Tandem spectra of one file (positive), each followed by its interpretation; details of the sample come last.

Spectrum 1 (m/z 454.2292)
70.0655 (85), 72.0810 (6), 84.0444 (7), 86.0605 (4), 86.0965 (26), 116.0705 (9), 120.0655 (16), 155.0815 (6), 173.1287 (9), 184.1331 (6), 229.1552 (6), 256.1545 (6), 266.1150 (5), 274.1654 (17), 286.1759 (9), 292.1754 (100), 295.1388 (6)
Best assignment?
Tentative composition C19H36NO11+. This spectrum alone may not be enough to confirm it. Confidence 0.66. RT = 5.3 min.
Peaks: m/z 295.1388 C12H23O8+; m/z 292.1754 C13H26NO6+; m/z 274.1654 C13H24NO5+; m/z 256.1545 C13H22NO4+; m/z 184.1331 C10H18NO2+

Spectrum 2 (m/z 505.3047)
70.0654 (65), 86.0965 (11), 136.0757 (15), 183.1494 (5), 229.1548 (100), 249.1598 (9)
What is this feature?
[M+H]+ of C26H40N4O6; a weak lead is CCC(C)C(NC(=O)C1CCCN1C(=O)C(NC(=O)C(N)Cc1ccc(O)cc1)C(C)CC)C(=O)O or something close to it. Confidence 0.53. RT = 5.4 min.
Peaks: m/z 249.1598 C14H21N2O2+; m/z 229.1548 C11H21N2O3+; m/z 183.1494 C10H19N2O+; m/z 136.0757 C8H10NO+; m/z 86.0965 C5H12N+; m/z 70.0654 C4H8N+

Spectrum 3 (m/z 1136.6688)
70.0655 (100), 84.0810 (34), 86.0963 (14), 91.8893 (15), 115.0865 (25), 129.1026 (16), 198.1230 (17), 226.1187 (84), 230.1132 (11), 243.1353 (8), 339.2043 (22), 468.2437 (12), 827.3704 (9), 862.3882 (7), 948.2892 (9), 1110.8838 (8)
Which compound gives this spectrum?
By mass alone: 129.1026 C6H13N2O+, 115.0865 C5H11N2O+, 86.0963 C5H12N+, 84.0810 C5H10N+, 70.0655 C4H8N+. Commonly read as 84.0810 (lysine or pipecolate immonium), 70.0655 (proline immonium), though other structures fit. RT = 5.4 min

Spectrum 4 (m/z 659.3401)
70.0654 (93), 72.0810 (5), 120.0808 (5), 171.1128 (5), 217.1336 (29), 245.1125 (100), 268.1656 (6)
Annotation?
[M+H]+ of C32H46N6O9; probably CC(NC(=O)C(N)C(C)C)C(=O)N1CCCC1C(=O)NC(Cc1ccccc1)C(=O)N1CCCC1C(=O)NC(CCC(=O)O)C(=O)O or a near isomer. Confidence 0.74. RT = 5.2 min.
Structure candidates for C32H46N6O9 [M+H]+, most likely first: CC(NC(=O)C(N)C(C)C)C(=O)N1CCCC1C(=O)NC(Cc1ccccc1)C(=O)N1CCCC1C(=O)NC(CCC(=O)O)C(=O)O, p=74%; none of these, p=26%
Peaks: m/z 268.1656 C13H22N3O3+; m/z 245.1125 C10H17N2O5+; m/z 217.1336 C13H17N2O+; m/z 171.1128 C8H15N2O2+; m/z 120.0808 C8H10N+; m/z 72.0810 C4H10N+; m/z 70.0654 C4H8N+

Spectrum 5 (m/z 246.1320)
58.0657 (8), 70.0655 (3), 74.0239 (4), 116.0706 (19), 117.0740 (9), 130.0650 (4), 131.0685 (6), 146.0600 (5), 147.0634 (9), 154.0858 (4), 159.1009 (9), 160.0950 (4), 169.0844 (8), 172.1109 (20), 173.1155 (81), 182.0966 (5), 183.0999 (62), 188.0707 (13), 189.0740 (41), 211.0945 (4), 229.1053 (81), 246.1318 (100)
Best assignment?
Tentative composition C14H17N2O2+. The selected precursor is its M+1 isotope peak. RT = 5.0 min

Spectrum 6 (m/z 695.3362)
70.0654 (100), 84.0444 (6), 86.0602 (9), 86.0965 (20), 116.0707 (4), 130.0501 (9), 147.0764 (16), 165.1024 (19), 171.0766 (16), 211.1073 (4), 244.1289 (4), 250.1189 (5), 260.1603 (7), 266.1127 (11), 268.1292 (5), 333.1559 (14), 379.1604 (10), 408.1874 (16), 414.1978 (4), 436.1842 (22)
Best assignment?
Tentative composition C30H47N8O11+. Confidence 0.72. RT = 5.0 min.
Peaks: m/z 333.1559 C16H21N4O4+; m/z 268.1292 C12H18N3O4+; m/z 266.1127 C12H16N3O4+; m/z 260.1603 C11H22N3O4+; m/z 250.1189 C12H16N3O3+; m/z 244.1289 C10H18N3O4+; m/z 211.1073 C10H15N2O3+; m/z 171.0766 C7H11N2O3+; m/z 165.1024 C9H13N2O+; m/z 147.0764 C5H11N2O3+; m/z 130.0501 C5H8NO3+; m/z 116.0707 C5H10NO2+; m/z 86.0965 C5H12N+; m/z 86.0602 C4H8NO+; m/z 84.0444 C4H6NO+; m/z 70.0654 C4H8N+

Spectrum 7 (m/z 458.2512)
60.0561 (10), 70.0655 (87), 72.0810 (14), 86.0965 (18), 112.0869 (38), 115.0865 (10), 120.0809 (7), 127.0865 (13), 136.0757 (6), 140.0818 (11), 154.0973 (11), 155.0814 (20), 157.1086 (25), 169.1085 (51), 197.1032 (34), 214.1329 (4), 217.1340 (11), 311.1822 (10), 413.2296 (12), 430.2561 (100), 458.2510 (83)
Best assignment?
Tentative composition C22H32N7O4+. Confidence 0.80. RT = 5.3 min.
Structure candidates for C22H31N7O4 [M+H]+, most likely first: N=C(N)NCCCC1NC(=O)CNC(=O)C2CCCN2C(=O)C(Cc2ccccc2)NC1=O (in silico), p=8%; N=C(N)NCCCC1NC(=O)C(Cc2ccccc2)NC(=O)C2CCCN2C(=O)CNC1=O (in silico), p=4%; none of these, p=88%
Peaks: m/z 458.2510 C22H32N7O4+ (precursor); m/z 430.2561 C21H32N7O3+ loss of CO; m/z 413.2296 C21H29N6O3+ loss of CH3NO; m/z 311.1822 C13H23N6O3+; m/z 217.1340 C13H17N2O+; m/z 214.1329 C13H16N3+; m/z 197.1032 C8H13N4O2+; m/z 169.1085 C7H13N4O+; m/z 157.1086 C6H13N4O+; m/z 155.0814 C7H11N2O2+; m/z 154.0973 C7H12N3O+; m/z 140.0818 C6H10N3O+; m/z 136.0757 C8H10NO+; m/z 127.0865 C6H11N2O+; m/z 120.0809 C8H10N+; m/z 115.0865 C5H11N2O+; m/z 112.0869 C5H10N3+; m/z 86.0965 C5H12N+; m/z 72.0810 C4H10N+; m/z 70.0655 C4H8N+

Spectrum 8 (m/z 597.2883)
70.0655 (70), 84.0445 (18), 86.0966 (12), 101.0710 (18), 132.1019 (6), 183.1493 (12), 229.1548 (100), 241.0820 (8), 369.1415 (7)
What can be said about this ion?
Likely formula C26H40N6O10 ([M+H]+, ion C26H41N6O10+). Confidence 0.82. RT = 5.0 min.
Peaks: m/z 369.1415 C15H21N4O7+; m/z 241.0820 C10H13N2O5+; m/z 229.1548 C11H21N2O3+; m/z 183.1493 C10H19N2O+; m/z 132.1019 C6H14NO2+; m/z 101.0710 C4H9N2O+; m/z 86.0966 C5H12N+; m/z 84.0445 C4H6NO+; m/z 70.0655 C4H8N+

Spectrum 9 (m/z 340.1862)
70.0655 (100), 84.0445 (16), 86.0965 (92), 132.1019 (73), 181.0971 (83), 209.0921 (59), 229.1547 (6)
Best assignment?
[M+H]+ of C16H25N3O5; a weak lead is CCC(C)C(NC(=O)C1CCC(=O)N1)C(=O)N1CCCC1C(=O)O or something close to it. Confidence 0.51. RT = 5.1 min.
Structure candidates for C16H25N3O5 [M+H]+, most likely first: CCC(C)C(NC(=O)C1CCC(=O)N1)C(=O)N1CCCC1C(=O)O, p=6%; CC(C)CC(NC(=O)C1CCCN1C(=O)C1CCC(=O)N1)C(=O)O (in silico), p=3%; CCC(C)C(NC(=O)C1CCCN1C(=O)C1CCC(=O)N1)C(=O)O (in silico), p=3%; none of these, p=88%
Peaks: m/z 229.1547 C11H21N2O3+; m/z 209.0921 C10H13N2O3+; m/z 181.0971 C9H13N2O2+; m/z 132.1019 C6H14NO2+; m/z 86.0965 C5H12N+; m/z 84.0445 C4H6NO+; m/z 70.0655 C4H8N+

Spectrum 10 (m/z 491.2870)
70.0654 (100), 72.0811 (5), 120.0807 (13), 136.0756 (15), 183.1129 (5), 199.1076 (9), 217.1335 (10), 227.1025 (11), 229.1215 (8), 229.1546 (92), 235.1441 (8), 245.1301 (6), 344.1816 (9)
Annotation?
Likely formula C25H38N4O6 ([M+H]+, ion C25H39N4O6+). Confidence 0.89. RT = 5.1 min.
Structure candidates for C25H38N4O6 [M+H]+, most likely first: tyrosyl-l-valyl-l-prolyl-l-leucine, CC(C)CC(NC(=O)C1CCCN1C(=O)C(NC(=O)C(N)Cc1ccc(O)cc1)C(C)C)C(=O)O, p=18%; CCC(C)C(NC(=O)C1CCCN1C(=O)C(NC(=O)C(N)Cc1ccc(O)cc1)C(C)C)C(=O)O (in silico), p=3%; none of these, p=79%
Peaks: m/z 344.1816 C15H26N3O6+; m/z 235.1441 C13H19N2O2+; m/z 229.1546 C11H21N2O3+; m/z 229.1215 C15H17O2+; m/z 227.1025 C10H15N2O4+; m/z 217.1335 C13H17N2O+; m/z 199.1076 C9H15N2O3+; m/z 183.1129 C9H15N2O2+; m/z 136.0756 C8H10NO+; m/z 120.0807 C8H10N+; m/z 72.0811 C4H10N+; m/z 70.0654 C4H8N+

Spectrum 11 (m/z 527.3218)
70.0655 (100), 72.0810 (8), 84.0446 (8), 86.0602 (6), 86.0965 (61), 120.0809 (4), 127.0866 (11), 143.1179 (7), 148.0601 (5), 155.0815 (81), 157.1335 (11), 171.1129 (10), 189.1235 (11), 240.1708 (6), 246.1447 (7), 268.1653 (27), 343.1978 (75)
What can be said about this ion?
By mass alone: 171.1129 C8H15N2O2+, 157.1335 C8H17N2O+, 155.0815 C7H11N2O2+, 143.1179 C7H15N2O+, 127.0866 C6H11N2O+, 86.0965 C5H12N+, 86.0602 C4H8NO+, 84.0446 C4H6NO+, 72.0810 C4H10N+, 70.0655 C4H8N+. Commonly read as 86.0965 (leucine or isoleucine immonium), 70.0655 (proline immonium), though other structures fit. RT = 5.1 min

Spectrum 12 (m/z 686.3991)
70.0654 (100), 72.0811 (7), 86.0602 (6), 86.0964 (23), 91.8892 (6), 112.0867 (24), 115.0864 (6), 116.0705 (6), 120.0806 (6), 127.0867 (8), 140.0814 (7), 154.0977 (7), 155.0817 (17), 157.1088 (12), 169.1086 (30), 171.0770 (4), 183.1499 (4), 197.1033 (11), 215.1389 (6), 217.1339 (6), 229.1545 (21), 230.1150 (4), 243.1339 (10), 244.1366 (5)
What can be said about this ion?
Likely formula C33H51N9O7 ([M+H]+, ion C33H52N9O7+). Confidence 0.76. RT = 5.3 min.
Structure candidates for C33H51N9O7 [M+H]+, most likely first: CCC(C)C(NC(=O)C1CCCN1C(=O)C(Cc1ccccc1)NC(=O)C1CCCN1C(=O)CNC(=O)C(N)CCCNC(=N)N)C(=O)O, p=47%; CC(C)CC(NC(=O)C1CCCN1C(=O)C(Cc1ccccc1)NC(=O)C1CCCN1C(=O)CNC(=O)C(N)CCCNC(=N)N)C(=O)O (in silico), p=3%; none of these, p=50%
Peaks: m/z 243.1339 C11H19N2O4+; m/z 230.1150 C10H12N7+; m/z 229.1545 C11H21N2O3+; m/z 217.1339 C13H17N2O+; m/z 215.1389 C10H19N2O3+; m/z 197.1033 C8H13N4O2+; m/z 183.1499 C10H19N2O+; m/z 171.0770 C7H11N2O3+; m/z 169.1086 C7H13N4O+; m/z 157.1088 C6H13N4O+; m/z 155.0817 C7H11N2O2+; m/z 154.0977 C7H12N3O+; m/z 140.0814 C6H10N3O+; m/z 127.0867 C6H11N2O+; m/z 120.0806 C8H10N+; m/z 116.0705 C5H10NO2+; m/z 115.0864 C5H11N2O+; m/z 112.0867 C5H10N3+; m/z 86.0964 C5H12N+; m/z 86.0602 C4H8NO+; m/z 72.0811 C4H10N+; m/z 70.0654 C4H8N+

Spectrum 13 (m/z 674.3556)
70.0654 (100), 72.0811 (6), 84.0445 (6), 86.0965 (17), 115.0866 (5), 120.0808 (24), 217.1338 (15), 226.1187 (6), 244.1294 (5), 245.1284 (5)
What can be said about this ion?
By mass alone: 120.0808 C8H10N+, 115.0866 C5H11N2O+, 86.0965 C5H12N+, 84.0445 C4H6NO+, 72.0811 C4H10N+, 70.0654 C4H8N+. Commonly read as 120.0808 (phenylalanine immonium), 86.0965 (leucine or isoleucine immonium), 70.0654 (proline immonium), though other structures fit. RT = 5.2 min

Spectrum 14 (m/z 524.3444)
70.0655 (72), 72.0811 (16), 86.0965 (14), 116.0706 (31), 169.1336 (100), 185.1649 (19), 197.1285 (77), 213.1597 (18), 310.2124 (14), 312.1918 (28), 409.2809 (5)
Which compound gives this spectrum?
[M+H]+ of C26H45N5O6; a weak lead is CC(C)CC(NC(=O)C(N)C(C)C)C(=O)N1CCCC1C(=O)NC(C(=O)N1CCCC1C(=O)O)C(C)C or something close to it. Confidence 0.61. RT = 5.4 min.
Structure candidates for C26H45N5O6 [M+H]+, most likely first: CC(C)CC(NC(=O)C(N)C(C)C)C(=O)N1CCCC1C(=O)NC(C(=O)N1CCCC1C(=O)O)C(C)C, p=61%; CCC(C)C(NC(=O)C(N)C(C)C)C(=O)N1CCCC1C(=O)NC(C(=O)N1CCCC1C(=O)O)C(C)C (in silico), p=3%; none of these, p=36%
Peaks: m/z 409.2809 C21H37N4O4+; m/z 312.1918 C15H26N3O4+; m/z 310.2124 C16H28N3O3+; m/z 213.1597 C11H21N2O2+; m/z 197.1285 C10H17N2O2+; m/z 185.1649 C10H21N2O+; m/z 169.1336 C9H17N2O+; m/z 116.0706 C5H10NO2+; m/z 86.0965 C5H12N+; m/z 72.0811 C4H10N+; m/z 70.0655 C4H8N+

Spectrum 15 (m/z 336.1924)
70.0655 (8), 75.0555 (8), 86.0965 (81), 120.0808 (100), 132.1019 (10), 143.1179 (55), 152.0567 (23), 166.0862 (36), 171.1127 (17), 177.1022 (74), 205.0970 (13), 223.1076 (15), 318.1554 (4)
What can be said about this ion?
[M+H]+ of C17H25N3O4; a weak lead is Gly-Leu-Phe, CC(C)CC(NC(=O)CN)C(=O)NC(Cc1ccccc1)C(=O)O or something close to it. Confidence 0.52. RT = 5.1 min.
Structure candidates for C17H25N3O4 [M+H]+, most likely first: Gly-Leu-Phe, CC(C)CC(NC(=O)CN)C(=O)NC(Cc1ccccc1)C(=O)O, p=29%; Gly-Phe-Leu, CC(C)CC(NC(=O)C(Cc1ccccc1)NC(=O)CN)C(=O)O, p=5%; Gly-Phe-Ile, CCC(C)C(NC(=O)C(Cc1ccccc1)NC(=O)CN)C(=O)O, p=5%; Gly-Ile-Phe, CCC(C)C(NC(=O)CN)C(=O)NC(Cc1ccccc1)C(=O)O, p=5%; none of these, p=56%
Peaks: m/z 223.1076 C11H15N2O3+; m/z 205.0970 C11H13N2O2+; m/z 177.1022 C10H13N2O+; m/z 171.1127 C8H15N2O2+; m/z 166.0862 C9H12NO2+; m/z 143.1179 C7H15N2O+; m/z 132.1019 C6H14NO2+; m/z 120.0808 C8H10N+; m/z 86.0965 C5H12N+; m/z 75.0555 C2H7N2O+; m/z 70.0655 C4H8N+

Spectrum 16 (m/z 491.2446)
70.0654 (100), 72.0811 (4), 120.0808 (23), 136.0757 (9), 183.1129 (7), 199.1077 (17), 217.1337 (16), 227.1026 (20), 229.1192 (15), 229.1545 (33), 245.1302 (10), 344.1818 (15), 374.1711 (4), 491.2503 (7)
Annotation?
By mass alone: 136.0757 C8H10NO+, 120.0808 C8H10N+, 70.0654 C4H8N+. Commonly read as 120.0808 (phenylalanine immonium), 70.0654 (proline immonium), though other structures fit. RT = 5.2 min

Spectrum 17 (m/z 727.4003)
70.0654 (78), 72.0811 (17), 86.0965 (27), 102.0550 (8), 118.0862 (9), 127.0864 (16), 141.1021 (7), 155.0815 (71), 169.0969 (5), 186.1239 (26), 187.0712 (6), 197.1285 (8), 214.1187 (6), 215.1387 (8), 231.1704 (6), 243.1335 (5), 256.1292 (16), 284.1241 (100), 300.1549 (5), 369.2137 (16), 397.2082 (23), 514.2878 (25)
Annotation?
Tentative composition C32H55N8O11+. Confidence 0.64. RT = 5.1 min.
Peaks: m/z 514.2878 C23H40N5O8+; m/z 300.1549 C13H22N3O5+; m/z 284.1241 C12H18N3O5+; m/z 256.1292 C11H18N3O4+; m/z 243.1335 C11H19N2O4+; m/z 231.1704 C11H23N2O3+; m/z 215.1387 C10H19N2O3+; m/z 214.1187 C9H16N3O3+; m/z 197.1285 C10H17N2O2+; m/z 187.0712 C7H11N2O4+; m/z 186.1239 C8H16N3O2+; m/z 169.0969 C8H13N2O2+; m/z 155.0815 C7H11N2O2+; m/z 141.1021 C7H13N2O+; m/z 127.0864 C6H11N2O+; m/z 118.0862 C5H12NO2+; m/z 102.0550 C4H8NO2+; m/z 86.0965 C5H12N+; m/z 72.0811 C4H10N+; m/z 70.0654 C4H8N+

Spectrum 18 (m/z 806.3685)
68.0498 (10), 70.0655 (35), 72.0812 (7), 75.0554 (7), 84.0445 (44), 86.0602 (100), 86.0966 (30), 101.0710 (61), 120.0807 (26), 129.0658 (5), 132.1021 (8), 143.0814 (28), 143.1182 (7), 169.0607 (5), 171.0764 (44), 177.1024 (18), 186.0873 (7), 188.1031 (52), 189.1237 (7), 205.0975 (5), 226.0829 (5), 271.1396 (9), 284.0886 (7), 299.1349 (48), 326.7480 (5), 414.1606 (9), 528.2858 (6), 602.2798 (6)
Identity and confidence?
By mass alone: 171.0764 C7H11N2O3+, 169.0607 C7H9N2O3+, 143.1182 C7H15N2O+, 143.0814 C6H11N2O2+, 132.1021 C6H14NO2+, 129.0658 C5H9N2O2+, 120.0807 C8H10N+, 101.0710 C4H9N2O+, 86.0966 C5H12N+, 86.0602 C4H8NO+, 84.0445 C4H6NO+, 75.0554 C2H7N2O+, 72.0812 C4H10N+, 70.0655 C4H8N+, 68.0498 C4H6N+. Commonly read as 120.0807 (phenylalanine immonium), 86.0966 (leucine or isoleucine immonium), 84.0445 (glutamate or glutamine fragment), though other structures fit. RT = 5.2 min

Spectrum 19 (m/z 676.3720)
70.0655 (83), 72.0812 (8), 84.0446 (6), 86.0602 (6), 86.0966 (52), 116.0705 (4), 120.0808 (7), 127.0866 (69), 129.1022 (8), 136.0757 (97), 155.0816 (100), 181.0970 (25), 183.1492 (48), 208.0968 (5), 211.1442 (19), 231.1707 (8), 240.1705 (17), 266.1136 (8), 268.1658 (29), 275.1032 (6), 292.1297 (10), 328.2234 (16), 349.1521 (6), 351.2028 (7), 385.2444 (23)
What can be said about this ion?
By mass alone: 155.0816 C7H11N2O2+, 136.0757 C8H10NO+, 129.1022 C6H13N2O+, 127.0866 C6H11N2O+, 120.0808 C8H10N+, 86.0966 C5H12N+, 86.0602 C4H8NO+, 84.0446 C4H6NO+, 72.0812 C4H10N+, 70.0655 C4H8N+. Commonly read as 136.0757 (tyrosine immonium), 86.0966 (leucine or isoleucine immonium), 70.0655 (proline immonium), though other structures fit. RT = 5.1 min

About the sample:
Organism: Bacteroides thetaiotaomicron
MS platform: Q Exactive
Treatment: Pickles extract
Extract: C18 SPE, methanol-water (1:1)
Method: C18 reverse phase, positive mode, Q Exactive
Medium: PSB
Time: 0 h
Strain: VPI-5482
Project: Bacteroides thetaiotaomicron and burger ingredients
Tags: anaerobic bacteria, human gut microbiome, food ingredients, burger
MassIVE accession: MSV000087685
